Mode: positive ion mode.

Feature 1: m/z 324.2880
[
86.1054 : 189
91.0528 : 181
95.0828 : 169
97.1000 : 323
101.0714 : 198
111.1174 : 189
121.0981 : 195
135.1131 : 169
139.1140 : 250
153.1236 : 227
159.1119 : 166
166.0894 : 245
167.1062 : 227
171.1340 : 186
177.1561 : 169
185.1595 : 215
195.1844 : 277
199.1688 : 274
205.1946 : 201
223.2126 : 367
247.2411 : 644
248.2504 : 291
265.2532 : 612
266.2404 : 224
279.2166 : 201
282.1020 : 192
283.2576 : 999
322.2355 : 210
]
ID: Best ion formula, uncertain: C20H38NO2+. Much of the strong signal is not assigned to this ion. It comes off at 7.8 min.

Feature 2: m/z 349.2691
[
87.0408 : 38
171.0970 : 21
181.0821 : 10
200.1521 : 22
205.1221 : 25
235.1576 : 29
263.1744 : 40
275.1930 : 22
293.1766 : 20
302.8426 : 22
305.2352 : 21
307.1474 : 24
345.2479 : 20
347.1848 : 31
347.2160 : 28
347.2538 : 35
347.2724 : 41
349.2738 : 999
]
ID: Best ion formula, uncertain: C20H38NaO3+. Another ion of the same compound would help confirm this. It comes off at 7.9 min.

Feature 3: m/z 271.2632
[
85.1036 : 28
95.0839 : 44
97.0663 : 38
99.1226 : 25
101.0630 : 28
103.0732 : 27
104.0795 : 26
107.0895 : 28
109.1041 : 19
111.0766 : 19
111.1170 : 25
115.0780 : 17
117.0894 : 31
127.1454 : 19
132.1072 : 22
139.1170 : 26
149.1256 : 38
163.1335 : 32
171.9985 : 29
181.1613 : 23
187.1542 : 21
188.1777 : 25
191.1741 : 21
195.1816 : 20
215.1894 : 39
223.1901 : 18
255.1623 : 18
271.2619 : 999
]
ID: Best ion formula, uncertain: C17H35O2+. It comes off at 7.9 min.

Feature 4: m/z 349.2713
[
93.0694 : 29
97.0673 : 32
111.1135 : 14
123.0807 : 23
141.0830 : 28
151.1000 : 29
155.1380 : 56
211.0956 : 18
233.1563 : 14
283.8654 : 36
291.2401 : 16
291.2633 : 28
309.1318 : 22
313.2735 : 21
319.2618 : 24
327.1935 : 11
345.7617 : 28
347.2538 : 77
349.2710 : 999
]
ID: Best ion formula, uncertain: C22H37O3+. A better scan would help confirm this. It comes off at 7.9 min.

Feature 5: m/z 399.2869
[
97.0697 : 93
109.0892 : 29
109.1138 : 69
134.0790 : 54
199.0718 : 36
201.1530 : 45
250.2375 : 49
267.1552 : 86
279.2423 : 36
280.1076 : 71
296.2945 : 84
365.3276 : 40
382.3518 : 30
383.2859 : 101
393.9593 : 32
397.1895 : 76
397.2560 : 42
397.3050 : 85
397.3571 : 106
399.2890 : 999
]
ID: Best ion formula, uncertain: C24H40NaO3+. Another ion of the same compound would help confirm this. It comes off at 7.9 min.

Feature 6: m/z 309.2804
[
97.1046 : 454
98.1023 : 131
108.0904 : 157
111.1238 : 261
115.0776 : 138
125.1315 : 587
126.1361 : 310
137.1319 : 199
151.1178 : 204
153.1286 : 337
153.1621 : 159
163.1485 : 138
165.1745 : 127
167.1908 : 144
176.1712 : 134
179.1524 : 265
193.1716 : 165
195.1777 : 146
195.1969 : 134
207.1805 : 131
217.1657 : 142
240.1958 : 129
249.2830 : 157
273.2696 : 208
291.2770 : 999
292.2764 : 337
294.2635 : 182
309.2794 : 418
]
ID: Composition C20H37O2+; not identified further. A better scan would help confirm this. Much of the strong signal is not assigned to this ion. It comes off at 7.9 min.

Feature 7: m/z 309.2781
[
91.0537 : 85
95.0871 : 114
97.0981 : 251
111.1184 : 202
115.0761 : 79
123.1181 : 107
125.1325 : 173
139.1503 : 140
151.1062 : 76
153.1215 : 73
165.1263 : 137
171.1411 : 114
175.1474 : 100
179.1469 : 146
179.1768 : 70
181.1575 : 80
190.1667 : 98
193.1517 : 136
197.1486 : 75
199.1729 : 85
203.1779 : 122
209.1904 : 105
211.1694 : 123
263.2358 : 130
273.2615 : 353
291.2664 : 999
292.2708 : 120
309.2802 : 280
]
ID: Probably FA 20:2, C20H36O2, as [M+H]+. It comes off at 7.9 min.

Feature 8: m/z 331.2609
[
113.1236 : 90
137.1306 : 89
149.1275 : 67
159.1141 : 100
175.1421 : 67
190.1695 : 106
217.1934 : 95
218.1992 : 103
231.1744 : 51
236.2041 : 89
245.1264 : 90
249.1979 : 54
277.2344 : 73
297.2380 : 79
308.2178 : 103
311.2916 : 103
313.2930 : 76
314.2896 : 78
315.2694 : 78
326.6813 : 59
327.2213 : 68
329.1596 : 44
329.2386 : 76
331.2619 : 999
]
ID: Composition C20H36NaO2+; not identified further. Another ion of the same compound would help confirm this. It comes off at 8.0 min.

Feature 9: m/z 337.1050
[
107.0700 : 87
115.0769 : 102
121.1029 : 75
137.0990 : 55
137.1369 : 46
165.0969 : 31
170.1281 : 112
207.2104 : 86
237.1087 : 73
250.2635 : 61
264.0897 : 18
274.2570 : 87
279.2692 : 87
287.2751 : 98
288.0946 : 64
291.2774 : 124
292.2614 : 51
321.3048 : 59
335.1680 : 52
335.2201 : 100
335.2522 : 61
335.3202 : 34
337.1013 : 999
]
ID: Best ion formula, uncertain: C18H18NaO5+. A better scan would help confirm this. It comes off at 8.0 min.

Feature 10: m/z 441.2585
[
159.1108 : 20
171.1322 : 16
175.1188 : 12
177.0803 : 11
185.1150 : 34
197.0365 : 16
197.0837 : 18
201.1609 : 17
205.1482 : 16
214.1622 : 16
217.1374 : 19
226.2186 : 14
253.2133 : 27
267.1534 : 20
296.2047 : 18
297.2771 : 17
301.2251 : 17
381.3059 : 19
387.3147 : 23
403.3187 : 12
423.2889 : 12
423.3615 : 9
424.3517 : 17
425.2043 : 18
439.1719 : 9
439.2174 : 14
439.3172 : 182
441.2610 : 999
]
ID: Best ion formula, uncertain: C25H38NaO5+. Another ion of the same compound would help confirm this. It comes off at 8.0 min.

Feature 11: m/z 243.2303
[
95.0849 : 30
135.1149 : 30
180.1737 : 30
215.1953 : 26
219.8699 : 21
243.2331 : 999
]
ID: Composition C15H31O2+; not identified further. A better scan would help confirm this. It comes off at 8.0 min.

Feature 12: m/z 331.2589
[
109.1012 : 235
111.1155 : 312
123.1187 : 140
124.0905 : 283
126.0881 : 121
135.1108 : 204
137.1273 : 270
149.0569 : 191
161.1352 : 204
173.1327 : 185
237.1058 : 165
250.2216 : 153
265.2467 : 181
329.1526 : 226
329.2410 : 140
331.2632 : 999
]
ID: Tentatively the lipid FA 18:2 ethyl ester (C20H36O2, [M+Na]+). It comes off at 8.0 min.

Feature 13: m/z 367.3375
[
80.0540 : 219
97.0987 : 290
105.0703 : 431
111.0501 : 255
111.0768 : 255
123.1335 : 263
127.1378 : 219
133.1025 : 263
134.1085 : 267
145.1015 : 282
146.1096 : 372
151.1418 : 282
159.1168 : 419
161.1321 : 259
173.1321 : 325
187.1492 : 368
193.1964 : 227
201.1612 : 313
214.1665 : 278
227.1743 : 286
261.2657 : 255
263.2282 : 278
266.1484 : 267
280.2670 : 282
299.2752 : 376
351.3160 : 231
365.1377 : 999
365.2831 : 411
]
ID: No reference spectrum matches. No confident formula. Precursor loses C5H8 to 299.2752. Low-mass fragments fit 173.1321 C13H17+, 161.1321 C12H17+, 159.1168 C12H15+, 145.1015 C11H13+, 105.0703 C8H9+. It comes off at 8.0 min.

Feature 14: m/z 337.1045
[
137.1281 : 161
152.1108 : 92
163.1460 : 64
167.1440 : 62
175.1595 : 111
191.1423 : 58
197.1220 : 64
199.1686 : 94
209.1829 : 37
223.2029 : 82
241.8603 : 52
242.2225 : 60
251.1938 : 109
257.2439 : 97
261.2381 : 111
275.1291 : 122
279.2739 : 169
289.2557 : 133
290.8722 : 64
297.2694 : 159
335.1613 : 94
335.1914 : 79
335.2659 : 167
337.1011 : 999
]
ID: Best ion formula, uncertain: C18H18NaO5+. A better scan would help confirm this. It comes off at 8.0 min.

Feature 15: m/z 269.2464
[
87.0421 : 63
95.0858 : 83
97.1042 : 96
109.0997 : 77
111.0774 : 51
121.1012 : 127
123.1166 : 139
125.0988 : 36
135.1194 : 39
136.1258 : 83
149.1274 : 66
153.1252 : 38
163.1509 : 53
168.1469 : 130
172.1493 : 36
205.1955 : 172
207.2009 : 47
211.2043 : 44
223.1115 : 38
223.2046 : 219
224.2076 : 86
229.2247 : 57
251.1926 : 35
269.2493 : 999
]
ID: Probably FA 15:1 ethyl ester, C17H32O2, as [M+H]+. It comes off at 8.1 min.

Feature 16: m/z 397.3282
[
97.0658 : 16 <C6H9O+>
99.0818 : 31
111.1164 : 19 <C8H15+>
125.0974 : 24
127.0813 : 17
135.1170 : 16 <C10H15+>
155.0129 : 26
168.1379 : 18
178.0956 : 16
185.1294 : 20
219.2226 : 20
231.0472 : 16
237.2235 : 27
245.1960 : 22
246.2439 : 19
275.1915 : 18
287.2643 : 18
298.2687 : 19
321.3174 : 16 <C22H41O+ (C2H4O3 lost)>
353.2336 : 16
360.3189 : 19
361.3060 : 45
379.3177 : 245 <C24H43O3+ (H2O lost)>
380.3229 : 31
395.3084 : 28
395.3434 : 20
395.3710 : 18
397.3286 : 999 <C24H45O4+ precursor>
]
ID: Composition C24H45O4+; not identified further. A better scan would help confirm this. It comes off at 8.1 min.

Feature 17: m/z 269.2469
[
83.0842 : 26 <C6H11+>
84.0799 : 23
93.0680 : 28
94.0755 : 23
97.0616 : 35
97.0985 : 40
109.1019 : 65 <C8H13+>
111.1153 : 39 <C8H15+>
121.1030 : 41
123.1159 : 83 <C9H15+>
135.1142 : 51
149.1296 : 31
163.1409 : 37
164.1544 : 24
171.1418 : 24
181.1577 : 34 <C12H21O+ (C5H12O lost)>
199.1674 : 31 <C12H23O2+ (C5H10 lost)>
205.1950 : 277 <C15H25+ (C2H8O2 lost)>
206.1940 : 41
213.1879 : 27
216.1911 : 27
219.2092 : 68 <C16H27+ (CH6O2 lost)>
223.2065 : 382 <C15H27O+ (C2H6O lost)>
224.2102 : 43
227.1964 : 27
237.2181 : 101
251.1666 : 22
269.2460 : 999 <C17H33O2+ precursor>
]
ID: Tentatively the lipid FA 15:1 ethyl ester (C17H32O2, [M+H]+). It comes off at 8.1 min.

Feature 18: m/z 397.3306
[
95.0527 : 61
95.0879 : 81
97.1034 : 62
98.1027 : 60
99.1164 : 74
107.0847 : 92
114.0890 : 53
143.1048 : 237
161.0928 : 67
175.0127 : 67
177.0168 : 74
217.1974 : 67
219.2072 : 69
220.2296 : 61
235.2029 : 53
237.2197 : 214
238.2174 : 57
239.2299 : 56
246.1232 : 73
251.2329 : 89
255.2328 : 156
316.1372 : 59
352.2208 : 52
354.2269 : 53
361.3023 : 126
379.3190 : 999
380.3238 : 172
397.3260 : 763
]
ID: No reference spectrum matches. Candidate ion formulas, none certain: C24H45O4+ (40% of fragment height). If right, neutral C24H44O4, [M+H]+. Assuming C24H45O4+: fragments: 379.3190 C24H43O3+, 255.2328 C16H31O2+, 237.2197 C16H29O+, 107.0847 C8H11+, 99.1164 C7H15+. Precursor loses H2O to 379.3190. It comes off at 8.1 min.

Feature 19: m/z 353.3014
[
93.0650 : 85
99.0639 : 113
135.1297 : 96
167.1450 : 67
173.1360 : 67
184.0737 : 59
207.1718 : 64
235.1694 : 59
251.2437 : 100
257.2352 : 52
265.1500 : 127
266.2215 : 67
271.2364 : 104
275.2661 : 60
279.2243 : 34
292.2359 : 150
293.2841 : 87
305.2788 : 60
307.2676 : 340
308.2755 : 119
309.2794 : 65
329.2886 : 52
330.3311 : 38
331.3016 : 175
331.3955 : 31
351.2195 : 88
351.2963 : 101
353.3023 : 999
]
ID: Best ion formula, uncertain: C22H41O3+. A better scan would help confirm this. Much of the strong signal is not assigned to this ion. It comes off at 8.1 min.

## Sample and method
Source: Homo sapiens
MS platform: maXis
Preparation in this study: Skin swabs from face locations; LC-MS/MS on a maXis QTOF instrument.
Material: facial skin swab
Time: day 14, 88 hours after use
Treatment: Colgate facial cleanser
Title: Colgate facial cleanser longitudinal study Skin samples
Tags: Facial cleanser, skin, temporal
